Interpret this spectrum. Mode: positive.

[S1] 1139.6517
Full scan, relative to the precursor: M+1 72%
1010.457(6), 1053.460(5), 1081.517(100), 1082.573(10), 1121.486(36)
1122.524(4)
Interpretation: Tentative composition C60H92KN8O11+. Another ion of the same compound would help confirm this. Much of the strong signal is not assigned to this ion. It comes off at 51.7 min. Energy setting: 35.

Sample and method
Source given for the study: Spinacia oleracea
Mass spectrometer: LTQ-FT (Thermo Fisher Scientific)
Sample metadata: tissue: leaf; organism: Spinacia oleracea; treatment: no film; cultivar: Nihon
Repository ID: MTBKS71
